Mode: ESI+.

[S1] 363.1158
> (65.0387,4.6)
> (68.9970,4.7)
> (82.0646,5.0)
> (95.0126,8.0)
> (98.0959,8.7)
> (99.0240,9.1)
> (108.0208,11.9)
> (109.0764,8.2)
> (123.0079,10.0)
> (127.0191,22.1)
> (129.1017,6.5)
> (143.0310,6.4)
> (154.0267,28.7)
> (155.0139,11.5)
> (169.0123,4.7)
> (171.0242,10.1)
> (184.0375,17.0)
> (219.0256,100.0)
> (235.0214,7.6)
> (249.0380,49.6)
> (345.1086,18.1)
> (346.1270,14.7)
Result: By mass alone: 109.0764 C6H9N2+, 98.0959 C6H12N+, 95.0126 C5H3O2+. Retention 4.4 min.

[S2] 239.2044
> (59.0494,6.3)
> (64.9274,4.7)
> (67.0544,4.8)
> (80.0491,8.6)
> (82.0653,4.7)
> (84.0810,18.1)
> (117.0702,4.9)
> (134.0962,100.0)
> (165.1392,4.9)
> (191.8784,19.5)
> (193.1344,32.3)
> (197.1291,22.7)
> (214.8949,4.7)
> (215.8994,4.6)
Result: Unknown. Retention 4.4 min.

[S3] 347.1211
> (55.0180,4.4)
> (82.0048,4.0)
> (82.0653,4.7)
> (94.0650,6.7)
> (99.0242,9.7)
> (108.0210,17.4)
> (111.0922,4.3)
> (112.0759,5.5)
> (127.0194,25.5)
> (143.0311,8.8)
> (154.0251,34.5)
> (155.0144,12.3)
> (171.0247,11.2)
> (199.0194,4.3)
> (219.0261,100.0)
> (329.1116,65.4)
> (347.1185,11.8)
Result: By mass alone: 112.0759 C6H10NO+, 94.0650 C6H8N+. Retention 4.5 min.

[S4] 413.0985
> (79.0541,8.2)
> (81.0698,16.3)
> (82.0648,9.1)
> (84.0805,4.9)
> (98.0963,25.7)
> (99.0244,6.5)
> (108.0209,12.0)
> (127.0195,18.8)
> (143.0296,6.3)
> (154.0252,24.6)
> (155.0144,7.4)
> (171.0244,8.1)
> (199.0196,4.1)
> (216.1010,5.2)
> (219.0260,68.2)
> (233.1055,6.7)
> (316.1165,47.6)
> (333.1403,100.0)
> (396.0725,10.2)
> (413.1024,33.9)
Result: By mass alone: 98.0963 C6H12N+, 82.0648 C5H8N+, 81.0698 C6H9+. Retention 4.6 min.

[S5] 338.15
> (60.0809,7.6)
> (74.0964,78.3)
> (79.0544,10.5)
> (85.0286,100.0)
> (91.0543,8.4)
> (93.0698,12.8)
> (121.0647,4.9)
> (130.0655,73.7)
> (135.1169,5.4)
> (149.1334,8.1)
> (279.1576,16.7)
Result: By mass alone: 130.0655 C9H8N+, 85.0286 C4H5O2+, 74.0964 C4H12N+. Often a marker: 130.0655 (indole methylene), 85.0286 (the acylcarnitine marker); isomers are possible. Retention 4.6 min.

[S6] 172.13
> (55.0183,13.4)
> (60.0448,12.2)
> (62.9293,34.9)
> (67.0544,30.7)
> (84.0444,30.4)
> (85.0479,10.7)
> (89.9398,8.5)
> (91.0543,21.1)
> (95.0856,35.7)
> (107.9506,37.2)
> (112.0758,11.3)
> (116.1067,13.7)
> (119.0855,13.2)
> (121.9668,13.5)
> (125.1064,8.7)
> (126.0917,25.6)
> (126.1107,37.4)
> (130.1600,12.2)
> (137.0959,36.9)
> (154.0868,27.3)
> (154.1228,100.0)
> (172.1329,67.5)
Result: By mass alone: 116.1067 C6H14NO+, 112.0758 C6H10NO+. Retention 4.8 min.

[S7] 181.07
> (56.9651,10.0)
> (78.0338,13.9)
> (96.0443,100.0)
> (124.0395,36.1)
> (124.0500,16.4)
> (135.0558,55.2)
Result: By mass alone: 124.0500 C5H6N3O+, 96.0443 C5H6NO+, 78.0338 C5H4N+. Retention 4.9 min.

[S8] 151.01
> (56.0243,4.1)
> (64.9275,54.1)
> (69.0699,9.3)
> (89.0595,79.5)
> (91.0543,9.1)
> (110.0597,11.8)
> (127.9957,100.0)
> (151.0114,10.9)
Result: No annotation. Retention 5.1 min.

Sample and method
Source: Homo sapiens
Acquired on: Q Exactive
Clinical group: resistant hypertension patients
Extract: chloroform/methanol/water (1:3:1)
Method: pHILIC, Q Exactive, positive mode MS/MS
Material: urine
Smoking: NonSmoker
Project: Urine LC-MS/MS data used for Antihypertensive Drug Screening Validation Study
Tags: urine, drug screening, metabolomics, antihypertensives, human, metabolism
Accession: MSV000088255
